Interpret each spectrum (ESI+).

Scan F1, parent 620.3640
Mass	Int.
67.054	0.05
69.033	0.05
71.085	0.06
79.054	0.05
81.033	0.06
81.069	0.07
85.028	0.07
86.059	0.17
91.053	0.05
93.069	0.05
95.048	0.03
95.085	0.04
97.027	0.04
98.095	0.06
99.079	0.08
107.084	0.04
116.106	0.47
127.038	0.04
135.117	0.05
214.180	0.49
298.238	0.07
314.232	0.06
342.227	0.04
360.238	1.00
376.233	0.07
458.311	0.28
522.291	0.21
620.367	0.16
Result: Losses from the precursor: C6H10O5 to 458.311. Low-mass fragments fit 67.054 C5H7+. No formula scored well. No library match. Collision energy 27.5.

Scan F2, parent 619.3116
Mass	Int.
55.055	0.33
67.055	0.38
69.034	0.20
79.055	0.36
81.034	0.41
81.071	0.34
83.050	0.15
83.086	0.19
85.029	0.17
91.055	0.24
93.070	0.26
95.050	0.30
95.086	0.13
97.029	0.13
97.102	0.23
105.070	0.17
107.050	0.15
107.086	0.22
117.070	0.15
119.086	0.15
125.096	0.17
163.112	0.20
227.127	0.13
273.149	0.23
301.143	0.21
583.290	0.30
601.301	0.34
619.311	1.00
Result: Best ion formula, uncertain: C33H47O11+. Confidence 0.81. Collision energy 27.5.
Fragment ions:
  619.311: C33H47O11+ precursor
  601.301: C33H45O10+
  583.290: C33H43O9+
  301.143: C18H21O4+
  273.149: C17H21O3+
  163.112: C11H15O+
  125.096: C8H13O+
  119.086: C9H11+
  117.070: C9H9+
  107.086: C8H11+
  107.050: C7H7O+
  105.070: C8H9+
  97.102: C7H13+
  97.029: C5H5O2+
  95.086: C7H11+
  95.050: C6H7O+
  93.070: C7H9+
  91.055: C7H7+
  85.029: C4H5O2+
  83.086: C6H11+
  83.050: C5H7O+
  81.071: C6H9+
  81.034: C5H5O+
  79.055: C6H7+
  69.034: C4H5O+
  67.055: C5H7+
  55.055: C4H7+

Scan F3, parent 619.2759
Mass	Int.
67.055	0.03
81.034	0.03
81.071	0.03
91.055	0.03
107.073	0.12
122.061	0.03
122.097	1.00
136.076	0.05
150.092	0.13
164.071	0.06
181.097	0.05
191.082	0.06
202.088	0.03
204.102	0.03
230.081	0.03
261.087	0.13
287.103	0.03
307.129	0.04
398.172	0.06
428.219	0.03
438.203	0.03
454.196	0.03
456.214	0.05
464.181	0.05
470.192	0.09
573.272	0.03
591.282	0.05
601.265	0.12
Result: Best ion formula, uncertain: C33H39N4O8+. Confidence 0.78. Collision energy 27.5.
Fragment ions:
  601.265: C33H37N4O7+
  591.282: C32H39N4O7+
  470.192: C24H28N3O7+
  464.181: C25H26N3O6+
  456.214: C24H30N3O6+
  398.172: C21H24N3O5+
  261.087: C13H13N2O4+
  191.082: C10H11N2O2+
  181.097: C9H13N2O2+
  164.071: C9H10NO2+
  150.092: C9H12NO+
  136.076: C8H10NO+
  122.097: C8H12N+
  107.073: C7H9N+•

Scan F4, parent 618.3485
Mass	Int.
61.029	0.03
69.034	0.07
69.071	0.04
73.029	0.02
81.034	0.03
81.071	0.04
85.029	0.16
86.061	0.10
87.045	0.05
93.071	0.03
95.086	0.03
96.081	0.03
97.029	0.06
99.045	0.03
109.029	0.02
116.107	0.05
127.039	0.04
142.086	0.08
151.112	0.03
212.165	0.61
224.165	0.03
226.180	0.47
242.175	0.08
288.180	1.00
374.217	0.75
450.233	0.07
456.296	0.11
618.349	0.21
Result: Losses from the precursor: C6H10O5 to 456.296. Candidate ion formulas, none certain: C30H52NO12+ (100% of fragment height). If C30H52NO12+: assigned ions: 456.296 C24H42NO7+, 450.233 C20H36NO10+, 374.217 C18H32NO7+, 288.180 C14H26NO5+, 242.175 C13H24NO3+, 226.180 C13H24NO2+, 212.165 C12H22NO2+, 97.029 C5H5O2+, 87.045 C4H7O2+, 85.029 C4H5O2+, 69.034 C4H5O+. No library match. Collision energy 27.5.

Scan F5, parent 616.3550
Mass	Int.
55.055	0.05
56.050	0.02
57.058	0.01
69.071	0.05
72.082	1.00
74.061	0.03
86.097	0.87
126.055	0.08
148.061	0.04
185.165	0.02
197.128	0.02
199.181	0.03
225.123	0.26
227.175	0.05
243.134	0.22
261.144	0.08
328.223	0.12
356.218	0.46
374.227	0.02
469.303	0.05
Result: Low-mass fragments fit 126.055 C6H8NO2+, 86.097 C5H12N+, 72.082 C4H10N+. No formula scored well. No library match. Collision energy 27.5.

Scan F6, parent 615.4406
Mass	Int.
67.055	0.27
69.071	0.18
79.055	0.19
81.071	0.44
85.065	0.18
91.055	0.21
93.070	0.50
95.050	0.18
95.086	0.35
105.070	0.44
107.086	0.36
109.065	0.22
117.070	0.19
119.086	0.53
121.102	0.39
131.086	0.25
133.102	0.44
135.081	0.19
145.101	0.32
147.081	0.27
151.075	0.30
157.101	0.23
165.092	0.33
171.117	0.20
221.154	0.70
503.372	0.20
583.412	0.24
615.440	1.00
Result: Best ion formula, uncertain: C41H59O4+. Confidence 0.64. Collision energy 27.5.
Fragment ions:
  615.440: C41H59O4+ precursor
  221.154: C14H21O2+
  171.117: C13H15+
  165.092: C10H13O2+
  157.101: C12H13+
  151.075: C9H11O2+
  147.081: C10H11O+
  145.101: C11H13+
  135.081: C9H11O+
  133.102: C10H13+
  131.086: C10H11+
  121.102: C9H13+
  119.086: C9H11+
  117.070: C9H9+
  109.065: C7H9O+
  107.086: C8H11+
  105.070: C8H9+
  95.086: C7H11+
  95.050: C6H7O+
  93.070: C7H9+
  91.055: C7H7+
  85.065: C5H9O+
  81.071: C6H9+
  79.055: C6H7+
  69.071: C5H9+
  67.055: C5H7+

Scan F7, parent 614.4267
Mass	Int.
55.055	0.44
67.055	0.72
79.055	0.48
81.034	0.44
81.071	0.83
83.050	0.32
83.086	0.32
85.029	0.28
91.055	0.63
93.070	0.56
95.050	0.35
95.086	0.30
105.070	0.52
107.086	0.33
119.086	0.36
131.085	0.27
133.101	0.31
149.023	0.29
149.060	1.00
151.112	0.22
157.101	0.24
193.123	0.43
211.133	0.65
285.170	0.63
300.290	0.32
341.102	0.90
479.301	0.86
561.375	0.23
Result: Best ion formula, uncertain: C33H60NO9+. Confidence 0.81. Collision energy 27.5.
Fragment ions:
  300.290: C18H38NO2+
  285.170: C15H25O5+
  211.133: C12H19O3+
  193.123: C12H17O2+
  157.101: C12H13+
  151.112: C10H15O+
  149.060: C9H9O2+
  149.023: C8H5O3+
  133.101: C10H13+
  131.085: C10H11+
  119.086: C9H11+
  107.086: C8H11+
  105.070: C8H9+
  95.086: C7H11+
  95.050: C6H7O+
  93.070: C7H9+
  91.055: C7H7+
  85.029: C4H5O2+
  83.086: C6H11+
  83.050: C5H7O+
  81.071: C6H9+
  81.034: C5H5O+
  79.055: C6H7+
  67.055: C5H7+
  55.055: C4H7+

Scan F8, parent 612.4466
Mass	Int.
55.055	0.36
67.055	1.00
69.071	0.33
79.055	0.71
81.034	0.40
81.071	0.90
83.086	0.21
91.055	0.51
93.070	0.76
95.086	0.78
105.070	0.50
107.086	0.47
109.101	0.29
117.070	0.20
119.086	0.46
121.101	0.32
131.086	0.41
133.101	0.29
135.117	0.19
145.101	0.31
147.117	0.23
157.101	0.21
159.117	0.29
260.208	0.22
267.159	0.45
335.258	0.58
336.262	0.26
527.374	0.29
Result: Ion C34H62NO8+, likely [M+NH4]+ of C34H58O8; structure open. Confidence 0.79. Collision energy 27.5.
Fragment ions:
  527.374: C33H51O5+
  335.258: C21H35O3+
  267.159: C15H23O4+
  159.117: C12H15+
  157.101: C12H13+
  147.117: C11H15+
  145.101: C11H13+
  135.117: C10H15+
  133.101: C10H13+
  131.086: C10H11+
  121.101: C9H13+
  119.086: C9H11+
  117.070: C9H9+
  109.101: C8H13+
  107.086: C8H11+
  105.070: C8H9+
  95.086: C7H11+
  93.070: C7H9+
  91.055: C7H7+
  83.086: C6H11+
  81.071: C6H9+
  81.034: C5H5O+
  79.055: C6H7+
  69.071: C5H9+
  67.055: C5H7+
  55.055: C4H7+

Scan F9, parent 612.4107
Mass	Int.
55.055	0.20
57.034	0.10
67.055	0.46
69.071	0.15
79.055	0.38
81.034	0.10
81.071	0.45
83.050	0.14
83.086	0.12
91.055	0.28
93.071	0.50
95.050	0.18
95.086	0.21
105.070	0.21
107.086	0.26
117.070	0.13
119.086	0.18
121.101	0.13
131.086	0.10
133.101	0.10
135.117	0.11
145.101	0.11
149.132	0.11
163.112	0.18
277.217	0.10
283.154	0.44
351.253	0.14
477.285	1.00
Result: Ion C33H58NO9+, likely [M+NH4]+ of C33H54O9; structure open. Confidence 0.77. Collision energy 27.5.
Fragment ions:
  351.253: C21H35O4+
  283.154: C15H23O5+
  277.217: C18H29O2+
  163.112: C11H15O+
  149.132: C11H17+
  145.101: C11H13+
  135.117: C10H15+
  133.101: C10H13+
  131.086: C10H11+
  121.101: C9H13+
  119.086: C9H11+
  117.070: C9H9+
  107.086: C8H11+
  105.070: C8H9+
  95.086: C7H11+
  95.050: C6H7O+
  93.071: C7H9+
  91.055: C7H7+
  83.086: C6H11+
  83.050: C5H7O+
  81.071: C6H9+
  81.034: C5H5O+
  79.055: C6H7+
  69.071: C5H9+
  67.055: C5H7+
  57.034: C3H5O+
  55.055: C4H7+

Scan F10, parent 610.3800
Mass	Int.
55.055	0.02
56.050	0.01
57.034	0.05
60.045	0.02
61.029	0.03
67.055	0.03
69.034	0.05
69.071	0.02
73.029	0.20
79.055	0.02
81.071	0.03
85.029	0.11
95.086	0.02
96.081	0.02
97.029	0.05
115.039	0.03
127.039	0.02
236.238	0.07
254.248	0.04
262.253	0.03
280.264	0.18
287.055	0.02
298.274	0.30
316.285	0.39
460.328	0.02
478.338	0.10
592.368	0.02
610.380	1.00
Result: Best ion formula, uncertain: C29H56NO12+. Confidence 0.59. Collision energy 27.5.
Fragment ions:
  610.380: C29H56NO12+ precursor
  478.338: C24H48NO8+
  460.328: C24H46NO7+
  316.285: C18H38NO3+
  298.274: C18H36NO2+
  287.055: C15H11O6+
  280.264: C18H34NO+
  262.253: C18H32N+
  254.248: C16H32NO+
  236.238: C16H30N+
  127.039: C6H7O3+
  115.039: C5H7O3+
  97.029: C5H5O2+
  96.081: C6H10N+
  95.086: C7H11+
  85.029: C4H5O2+
  81.071: C6H9+
  79.055: C6H7+
  73.029: C3H5O2+
  69.071: C5H9+
  69.034: C4H5O+
  67.055: C5H7+
  61.029: C2H5O2+
  60.045: C2H6NO+
  57.034: C3H5O+
  55.055: C4H7+

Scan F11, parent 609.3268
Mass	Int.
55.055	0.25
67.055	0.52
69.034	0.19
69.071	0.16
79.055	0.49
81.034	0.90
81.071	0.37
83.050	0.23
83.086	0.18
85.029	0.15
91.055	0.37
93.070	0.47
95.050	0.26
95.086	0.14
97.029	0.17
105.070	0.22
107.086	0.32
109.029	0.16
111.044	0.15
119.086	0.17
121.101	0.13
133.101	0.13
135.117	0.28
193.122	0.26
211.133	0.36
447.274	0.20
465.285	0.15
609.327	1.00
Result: Best ion formula, uncertain: C32H49O11+. Confidence 0.81. Collision energy 27.5.
Fragment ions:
  609.327: C32H49O11+ precursor
  465.285: C26H41O7+
  447.274: C26H39O6+
  211.133: C12H19O3+
  193.122: C12H17O2+
  135.117: C10H15+
  133.101: C10H13+
  121.101: C9H13+
  119.086: C9H11+
  111.044: C6H7O2+
  109.029: C6H5O2+
  107.086: C8H11+
  105.070: C8H9+
  97.029: C5H5O2+
  95.086: C7H11+
  95.050: C6H7O+
  93.070: C7H9+
  91.055: C7H7+
  85.029: C4H5O2+
  83.086: C6H11+
  83.050: C5H7O+
  81.071: C6H9+
  81.034: C5H5O+
  79.055: C6H7+
  69.071: C5H9+
  69.034: C4H5O+
  67.055: C5H7+
  55.055: C4H7+

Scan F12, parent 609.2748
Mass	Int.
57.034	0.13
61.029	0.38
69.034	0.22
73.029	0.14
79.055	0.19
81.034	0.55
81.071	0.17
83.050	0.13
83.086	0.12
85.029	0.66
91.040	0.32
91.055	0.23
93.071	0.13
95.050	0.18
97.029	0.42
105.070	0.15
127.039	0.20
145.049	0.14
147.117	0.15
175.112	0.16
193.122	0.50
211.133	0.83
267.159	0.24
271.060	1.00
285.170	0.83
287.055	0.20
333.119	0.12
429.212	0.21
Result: Ion C27H45O15+, likely [M+H]+ of C27H44O15; structure open. Confidence 0.84. Collision energy 27.5.
Fragment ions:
  429.212: C21H33O9+
  333.119: C14H21O9+
  287.055: C15H11O6+
  285.170: C15H25O5+
  271.060: C15H11O5+
  211.133: C12H19O3+
  193.122: C12H17O2+
  175.112: C12H15O+
  147.117: C11H15+
  145.049: C6H9O4+
  127.039: C6H7O3+
  105.070: C8H9+
  97.029: C5H5O2+
  95.050: C6H7O+
  93.071: C7H9+
  91.055: C7H7+
  91.040: C3H7O3+
  85.029: C4H5O2+
  83.086: C6H11+
  83.050: C5H7O+
  81.071: C6H9+
  81.034: C5H5O+
  79.055: C6H7+
  73.029: C3H5O2+
  69.034: C4H5O+
  61.029: C2H5O2+
  57.034: C3H5O+

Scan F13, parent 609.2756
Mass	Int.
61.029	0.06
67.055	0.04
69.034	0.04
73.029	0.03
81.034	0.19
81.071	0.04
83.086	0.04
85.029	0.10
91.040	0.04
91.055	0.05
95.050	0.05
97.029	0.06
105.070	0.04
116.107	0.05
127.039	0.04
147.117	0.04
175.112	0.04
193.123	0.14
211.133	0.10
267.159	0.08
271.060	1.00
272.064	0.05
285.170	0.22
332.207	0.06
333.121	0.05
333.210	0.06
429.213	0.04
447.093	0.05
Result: Ion C27H45O15+, likely [M+H]+ of C27H44O15; structure open. Confidence 0.80. Collision energy 27.5.
Fragment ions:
  285.170: C15H25O5+
  271.060: C15H11O5+
  267.159: C15H23O4+
  211.133: C12H19O3+
  193.123: C12H17O2+
  97.029: C5H5O2+
  95.050: C6H7O+
  91.055: C7H7+
  91.040: C3H7O3+
  85.029: C4H5O2+
  81.071: C6H9+
  81.034: C5H5O+
  69.034: C4H5O+
  61.029: C2H5O2+

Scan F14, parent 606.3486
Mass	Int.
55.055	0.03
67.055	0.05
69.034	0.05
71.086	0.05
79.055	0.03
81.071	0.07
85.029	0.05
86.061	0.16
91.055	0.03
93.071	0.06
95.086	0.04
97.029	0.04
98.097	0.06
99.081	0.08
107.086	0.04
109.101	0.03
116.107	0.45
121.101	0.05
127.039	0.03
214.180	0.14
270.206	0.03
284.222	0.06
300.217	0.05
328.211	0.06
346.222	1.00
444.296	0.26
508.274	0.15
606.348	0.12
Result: Best ion formula, uncertain: C29H52NO12+. Confidence 0.63. Collision energy 27.5.
Fragment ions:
  606.348: C29H52NO12+ precursor
  444.296: C23H42NO7+
  346.222: C17H32NO6+
  328.211: C17H30NO5+
  300.217: C16H30NO4+
  284.222: C16H30NO3+
  214.180: C12H24NO2+
  121.101: C9H13+
  116.107: C6H14NO+
  99.081: C6H11O+
  98.097: C6H12N+
  93.071: C7H9+
  86.061: C4H8NO+
  85.029: C4H5O2+
  81.071: C6H9+
  71.086: C5H11+
  69.034: C4H5O+
  67.055: C5H7+

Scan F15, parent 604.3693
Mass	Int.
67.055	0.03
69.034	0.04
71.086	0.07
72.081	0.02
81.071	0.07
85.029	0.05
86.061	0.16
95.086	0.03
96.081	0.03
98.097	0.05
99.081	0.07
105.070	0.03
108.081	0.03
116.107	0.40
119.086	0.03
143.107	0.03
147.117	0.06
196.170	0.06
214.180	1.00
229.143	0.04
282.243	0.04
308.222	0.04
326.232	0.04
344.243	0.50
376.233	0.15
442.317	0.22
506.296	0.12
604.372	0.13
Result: Best ion formula, uncertain: C30H54NO11+. Confidence 0.56. Collision energy 27.5.
Fragment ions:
  604.372: C30H54NO11+ precursor
  506.296: C24H44NO10+
  442.317: C24H44NO6+
  376.233: C18H34NO7+
  344.243: C18H34NO5+
  282.243: C17H32NO2+
  214.180: C12H24NO2+
  196.170: C12H22NO+
  147.117: C11H15+
  116.107: C6H14NO+
  99.081: C6H11O+
  98.097: C6H12N+
  86.061: C4H8NO+
  85.029: C4H5O2+
  81.071: C6H9+
  71.086: C5H11+
  69.034: C4H5O+

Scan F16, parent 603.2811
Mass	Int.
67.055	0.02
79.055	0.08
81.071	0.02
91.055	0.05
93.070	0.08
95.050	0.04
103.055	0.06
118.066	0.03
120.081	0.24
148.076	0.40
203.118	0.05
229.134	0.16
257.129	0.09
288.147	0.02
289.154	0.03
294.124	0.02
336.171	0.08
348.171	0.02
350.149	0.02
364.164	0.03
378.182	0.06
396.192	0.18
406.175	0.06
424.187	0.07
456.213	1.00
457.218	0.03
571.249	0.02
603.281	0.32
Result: Low-mass fragments fit 120.081 C8H10N+, 103.055 C8H7+, 93.070 C7H9+, 79.055 C6H7+. No formula scored well. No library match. Collision energy 27.5.

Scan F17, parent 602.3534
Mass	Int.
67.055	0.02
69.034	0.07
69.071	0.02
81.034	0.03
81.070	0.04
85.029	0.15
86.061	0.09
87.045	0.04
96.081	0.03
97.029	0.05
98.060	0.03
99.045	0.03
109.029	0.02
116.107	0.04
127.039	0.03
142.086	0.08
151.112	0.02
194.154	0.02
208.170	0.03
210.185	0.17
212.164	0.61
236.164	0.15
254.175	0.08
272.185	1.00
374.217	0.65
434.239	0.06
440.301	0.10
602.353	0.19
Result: Candidate ion formulas, none certain: C30H52NO11+ (100% of fragment height). If C30H52NO11+: peaks explained: 440.301 C24H42NO6+, 434.239 C20H36NO9+, 374.217 C18H32NO7+, 272.185 C14H26NO4+, 254.175 C14H24NO3+, 236.164 C14H22NO2+, 212.164 C12H22NO2+, 210.185 C13H24NO+, 97.029 C5H5O2+, 85.029 C4H5O2+, 81.070 C6H9+, 69.034 C4H5O+. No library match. Collision energy 27.5.

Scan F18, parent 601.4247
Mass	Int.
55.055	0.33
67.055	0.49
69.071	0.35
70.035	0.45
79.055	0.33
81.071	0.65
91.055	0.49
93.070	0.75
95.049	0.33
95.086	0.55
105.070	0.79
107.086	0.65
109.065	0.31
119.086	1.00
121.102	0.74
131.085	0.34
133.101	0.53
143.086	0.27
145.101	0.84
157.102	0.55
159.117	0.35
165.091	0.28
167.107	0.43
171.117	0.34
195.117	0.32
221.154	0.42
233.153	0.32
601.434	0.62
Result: Candidate ion formulas, none certain: C40H57O4+ (91% of fragment height). The first would be C40H56O4 as [M+H]+. If C40H57O4+: assigned ions: 221.154 C14H21O2+, 195.117 C15H15+, 171.117 C13H15+, 167.107 C10H15O2+, 165.091 C10H13O2+, 159.117 C12H15+, 157.102 C12H13+, 145.101 C11H13+, 143.086 C11H11+, 133.101 C10H13+, 131.085 C10H11+, 121.102 C9H13+, 119.086 C9H11+, 109.065 C7H9O+, 107.086 C8H11+, 105.070 C8H9+, 95.086 C7H11+, 95.049 C6H7O+, 93.070 C7H9+, 91.055 C7H7+, 81.071 C6H9+, 79.055 C6H7+, 69.071 C5H9+, 67.055 C5H7+, 55.055 C4H7+. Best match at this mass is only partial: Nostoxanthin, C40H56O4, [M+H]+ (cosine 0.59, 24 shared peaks). Collision energy 27.5.

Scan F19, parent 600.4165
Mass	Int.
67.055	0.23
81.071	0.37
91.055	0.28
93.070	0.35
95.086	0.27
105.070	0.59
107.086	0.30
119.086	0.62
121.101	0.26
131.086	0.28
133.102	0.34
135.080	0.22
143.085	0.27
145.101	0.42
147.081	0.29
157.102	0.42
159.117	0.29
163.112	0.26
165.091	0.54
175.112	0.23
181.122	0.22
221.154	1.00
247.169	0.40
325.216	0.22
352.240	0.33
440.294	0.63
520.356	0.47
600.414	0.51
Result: Low-mass fragments fit 159.117 C12H15+, 157.102 C12H13+, 145.101 C11H13+, 143.085 C11H11+, 133.102 C10H13+, 131.086 C10H11+, 121.101 C9H13+, 119.086 C9H11+, 107.086 C8H11+, 105.070 C8H9+, 95.086 C7H11+, 93.070 C7H9+, 91.055 C7H7+, 81.071 C6H9+, 67.055 C5H7+. Candidate ion formulas, none certain: C36H59NO4P+ (100% of fragment height). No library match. Collision energy 27.5.

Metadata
Organism listed for the study: Causonis japonica
Mass spectrometer: Q Exactive
Data set: Reference metabolome of Causonis japonica, several tissues, redundant spectra removed
